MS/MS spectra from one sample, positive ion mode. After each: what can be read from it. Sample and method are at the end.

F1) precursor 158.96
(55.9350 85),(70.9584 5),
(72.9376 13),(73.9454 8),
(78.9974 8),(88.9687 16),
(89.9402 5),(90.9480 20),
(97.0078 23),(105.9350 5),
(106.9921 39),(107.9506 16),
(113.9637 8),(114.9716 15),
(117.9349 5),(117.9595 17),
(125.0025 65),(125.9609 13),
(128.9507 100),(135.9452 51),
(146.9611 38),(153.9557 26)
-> Reads as inorganic or metal-containing ion. Estimated probability 0.80. Eluted at 2.6 min.

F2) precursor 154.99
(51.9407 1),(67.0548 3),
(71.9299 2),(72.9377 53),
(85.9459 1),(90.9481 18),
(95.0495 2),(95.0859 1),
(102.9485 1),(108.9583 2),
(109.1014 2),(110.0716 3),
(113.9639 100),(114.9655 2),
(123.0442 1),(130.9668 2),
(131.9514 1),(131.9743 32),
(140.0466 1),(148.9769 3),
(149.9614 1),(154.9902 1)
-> Reads as inorganic or metal-containing ion. Estimated probability 0.80. Eluted at 2.7 min.

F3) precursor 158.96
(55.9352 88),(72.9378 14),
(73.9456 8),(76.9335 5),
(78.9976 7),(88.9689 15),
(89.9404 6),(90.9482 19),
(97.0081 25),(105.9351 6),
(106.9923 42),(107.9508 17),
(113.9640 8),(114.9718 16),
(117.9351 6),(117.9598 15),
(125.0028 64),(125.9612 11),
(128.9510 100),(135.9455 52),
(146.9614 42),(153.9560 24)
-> Reads as inorganic or metal-containing ion. Estimated probability 0.80. Eluted at 2.7 min.

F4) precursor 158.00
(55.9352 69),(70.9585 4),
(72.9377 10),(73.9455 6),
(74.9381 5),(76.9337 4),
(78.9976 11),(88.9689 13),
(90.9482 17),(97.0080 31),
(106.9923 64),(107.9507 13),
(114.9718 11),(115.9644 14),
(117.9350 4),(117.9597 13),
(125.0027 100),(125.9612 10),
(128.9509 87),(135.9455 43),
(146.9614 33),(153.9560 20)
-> Reads as inorganic or metal-containing ion. Estimated probability 0.80. Eluted at 2.7 min.

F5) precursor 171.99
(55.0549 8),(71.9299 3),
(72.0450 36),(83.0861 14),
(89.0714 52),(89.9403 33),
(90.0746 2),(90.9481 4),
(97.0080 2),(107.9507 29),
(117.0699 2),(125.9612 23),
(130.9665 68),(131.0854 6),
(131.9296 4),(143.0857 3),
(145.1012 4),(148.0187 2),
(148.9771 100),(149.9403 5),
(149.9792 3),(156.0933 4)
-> Reads as inorganic or metal-containing ion. Estimated probability 0.80. Eluted at 2.7 min.

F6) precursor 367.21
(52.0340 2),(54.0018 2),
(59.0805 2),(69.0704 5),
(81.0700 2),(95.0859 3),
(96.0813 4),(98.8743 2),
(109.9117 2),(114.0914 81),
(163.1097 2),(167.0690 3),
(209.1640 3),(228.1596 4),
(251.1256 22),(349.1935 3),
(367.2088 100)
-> Low-mass fragments fit 114.0914 C6H12NO+, 69.0704 C5H9+. Formula: undetermined. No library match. Eluted at 2.7 min.

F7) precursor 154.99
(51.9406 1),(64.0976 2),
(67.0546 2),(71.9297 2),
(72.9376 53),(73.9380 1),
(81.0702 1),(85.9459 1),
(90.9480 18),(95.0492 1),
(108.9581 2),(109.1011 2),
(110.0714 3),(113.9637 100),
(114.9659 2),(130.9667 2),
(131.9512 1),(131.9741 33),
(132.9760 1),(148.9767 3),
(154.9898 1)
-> Reads as inorganic or metal-containing ion. Estimated probability 0.80. Eluted at 2.7 min.

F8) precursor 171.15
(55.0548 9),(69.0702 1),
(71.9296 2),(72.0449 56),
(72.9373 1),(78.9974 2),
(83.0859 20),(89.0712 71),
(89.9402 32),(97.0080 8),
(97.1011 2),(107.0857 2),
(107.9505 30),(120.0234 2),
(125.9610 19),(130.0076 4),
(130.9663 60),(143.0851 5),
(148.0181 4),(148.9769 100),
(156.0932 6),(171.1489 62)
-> Low-mass fragments fit 89.0712 C3H9N2O+, 83.0859 C6H11+, 72.0449 C3H6NO+, 55.0548 C4H7+. Formula: undetermined. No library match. Eluted at 2.8 min.

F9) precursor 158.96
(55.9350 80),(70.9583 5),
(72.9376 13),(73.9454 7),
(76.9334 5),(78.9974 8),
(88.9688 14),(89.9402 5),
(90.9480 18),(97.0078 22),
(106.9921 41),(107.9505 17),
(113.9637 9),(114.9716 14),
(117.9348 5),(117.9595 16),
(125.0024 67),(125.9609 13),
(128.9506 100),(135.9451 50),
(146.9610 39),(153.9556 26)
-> Reads as inorganic or metal-containing ion. Estimated probability 0.80. Eluted at 2.8 min.

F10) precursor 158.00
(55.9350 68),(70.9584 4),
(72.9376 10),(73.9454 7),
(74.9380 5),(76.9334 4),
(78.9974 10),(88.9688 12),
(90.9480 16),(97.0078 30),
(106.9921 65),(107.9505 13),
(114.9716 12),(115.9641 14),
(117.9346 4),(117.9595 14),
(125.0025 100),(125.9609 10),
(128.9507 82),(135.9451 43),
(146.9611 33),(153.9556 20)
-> Reads as inorganic or metal-containing ion. Estimated probability 0.80. Eluted at 2.8 min.

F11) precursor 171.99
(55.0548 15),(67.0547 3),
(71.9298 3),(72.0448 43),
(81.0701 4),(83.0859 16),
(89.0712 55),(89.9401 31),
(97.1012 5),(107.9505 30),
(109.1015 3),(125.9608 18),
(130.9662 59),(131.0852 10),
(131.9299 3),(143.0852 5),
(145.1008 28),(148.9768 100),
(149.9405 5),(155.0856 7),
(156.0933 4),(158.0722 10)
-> Reads as inorganic or metal-containing ion. Estimated probability 0.80. Eluted at 2.8 min.

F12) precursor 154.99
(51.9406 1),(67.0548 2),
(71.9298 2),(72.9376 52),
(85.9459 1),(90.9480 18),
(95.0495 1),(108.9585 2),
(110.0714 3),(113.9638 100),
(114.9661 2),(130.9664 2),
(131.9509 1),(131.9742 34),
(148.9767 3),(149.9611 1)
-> Reads as inorganic or metal-containing ion. Estimated probability 0.80. Eluted at 2.8 min.

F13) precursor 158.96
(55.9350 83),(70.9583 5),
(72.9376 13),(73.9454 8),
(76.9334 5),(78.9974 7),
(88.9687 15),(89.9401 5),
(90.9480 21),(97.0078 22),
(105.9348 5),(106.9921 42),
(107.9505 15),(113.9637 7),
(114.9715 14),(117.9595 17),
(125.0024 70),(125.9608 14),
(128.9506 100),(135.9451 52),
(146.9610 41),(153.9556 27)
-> Reads as inorganic or metal-containing ion. Estimated probability 0.80. Eluted at 2.8 min.

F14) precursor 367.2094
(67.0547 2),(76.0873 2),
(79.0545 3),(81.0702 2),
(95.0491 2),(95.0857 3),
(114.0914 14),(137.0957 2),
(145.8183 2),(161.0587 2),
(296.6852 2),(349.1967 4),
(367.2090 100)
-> Low-mass fragments fit 114.0914 C6H12NO+, 95.0857 C7H11+, 95.0491 C6H7O+, 81.0702 C6H9+, 79.0545 C6H7+, 76.0873 C2H10N3+, 67.0547 C5H7+. Formula: undetermined. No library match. Eluted at 2.8 min.

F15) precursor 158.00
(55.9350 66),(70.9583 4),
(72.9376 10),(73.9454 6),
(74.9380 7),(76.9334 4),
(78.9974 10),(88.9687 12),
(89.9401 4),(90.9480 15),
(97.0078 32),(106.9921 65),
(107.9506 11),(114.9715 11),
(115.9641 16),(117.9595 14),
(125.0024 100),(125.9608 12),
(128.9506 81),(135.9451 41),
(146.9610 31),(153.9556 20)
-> Reads as inorganic or metal-containing ion. Estimated probability 0.80. Eluted at 2.8 min.

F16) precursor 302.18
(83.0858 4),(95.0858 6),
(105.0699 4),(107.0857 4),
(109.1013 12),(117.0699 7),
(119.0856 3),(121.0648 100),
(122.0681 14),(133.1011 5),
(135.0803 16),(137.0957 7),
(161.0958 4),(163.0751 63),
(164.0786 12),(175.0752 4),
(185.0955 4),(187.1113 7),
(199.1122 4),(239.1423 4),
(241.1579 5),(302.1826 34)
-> Low-mass fragments fit 109.1013 C8H13+, 95.0858 C7H11+. Formula: undetermined. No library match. Eluted at 2.8 min.

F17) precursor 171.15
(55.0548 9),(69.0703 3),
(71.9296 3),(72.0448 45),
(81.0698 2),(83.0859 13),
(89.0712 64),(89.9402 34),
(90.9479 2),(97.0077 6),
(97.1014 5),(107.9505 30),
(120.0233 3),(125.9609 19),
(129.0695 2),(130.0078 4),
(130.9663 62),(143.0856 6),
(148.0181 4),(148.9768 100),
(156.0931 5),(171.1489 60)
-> Low-mass fragments fit 89.0712 C3H9N2O+, 83.0859 C6H11+, 72.0448 C3H6NO+, 55.0548 C4H7+. Formula: undetermined. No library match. Eluted at 2.8 min.

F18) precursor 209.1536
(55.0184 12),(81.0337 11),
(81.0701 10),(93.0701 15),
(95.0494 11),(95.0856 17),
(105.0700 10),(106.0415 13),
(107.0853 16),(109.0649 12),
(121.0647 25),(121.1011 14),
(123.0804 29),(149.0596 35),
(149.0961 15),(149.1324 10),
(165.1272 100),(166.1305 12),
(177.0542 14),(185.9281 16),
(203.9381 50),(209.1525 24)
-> Low-mass fragments fit 149.1324 C11H17+, 149.0961 C10H13O+, 123.0804 C8H11O+, 121.0647 C8H9O+, 109.0649 C7H9O+, 107.0853 C8H11+, 105.0700 C8H9+, 95.0856 C7H11+, 95.0494 C6H7O+, 93.0701 C7H9+, 81.0701 C6H9+, 81.0337 C5H5O+, 55.0184 C3H3O+. Formula: undetermined. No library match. Eluted at 2.8 min.

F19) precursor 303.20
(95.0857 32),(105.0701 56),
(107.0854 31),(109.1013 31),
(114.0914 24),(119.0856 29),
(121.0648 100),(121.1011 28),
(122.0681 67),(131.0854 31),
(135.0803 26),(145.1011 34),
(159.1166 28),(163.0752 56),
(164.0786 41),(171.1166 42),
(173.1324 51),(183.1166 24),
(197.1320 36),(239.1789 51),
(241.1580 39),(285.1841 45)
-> Low-mass fragments fit 109.1013 C8H13+, 95.0857 C7H11+. Formula: undetermined. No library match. Eluted at 2.9 min.

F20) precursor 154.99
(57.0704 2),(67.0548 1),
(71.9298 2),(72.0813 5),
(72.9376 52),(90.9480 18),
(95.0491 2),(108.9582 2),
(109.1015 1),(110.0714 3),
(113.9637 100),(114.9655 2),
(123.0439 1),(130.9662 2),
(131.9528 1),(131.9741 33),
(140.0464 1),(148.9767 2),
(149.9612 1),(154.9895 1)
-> Reads as inorganic or metal-containing ion. Estimated probability 0.80. Eluted at 2.9 min.

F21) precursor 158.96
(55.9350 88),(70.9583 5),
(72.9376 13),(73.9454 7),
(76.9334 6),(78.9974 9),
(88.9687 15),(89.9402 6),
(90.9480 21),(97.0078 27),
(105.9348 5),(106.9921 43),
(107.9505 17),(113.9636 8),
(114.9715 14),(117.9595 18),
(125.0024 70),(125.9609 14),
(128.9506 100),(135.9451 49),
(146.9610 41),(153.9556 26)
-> Reads as inorganic or metal-containing ion. Estimated probability 0.80. Eluted at 2.9 min.

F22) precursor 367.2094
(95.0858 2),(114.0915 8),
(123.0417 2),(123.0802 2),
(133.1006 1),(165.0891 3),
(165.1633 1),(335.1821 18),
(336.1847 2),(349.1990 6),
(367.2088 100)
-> Low-mass fragments fit 114.0915 C6H12NO+, 95.0858 C7H11+. Formula: undetermined. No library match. Eluted at 2.9 min.

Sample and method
Organism: Euphorbiaceae
Instrument: Q-Exactive Plus
Preparation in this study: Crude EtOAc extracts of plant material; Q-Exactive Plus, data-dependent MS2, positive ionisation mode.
Setting: New Caledonia
Material: plant crude extract
Method: Q-Exactive Plus, ddMS2, positive mode
Extract: ethyl acetate
Dataset: New Caledonian Euphorbiaceae part1
Keywords: euphorbiaceae, new-caledonia
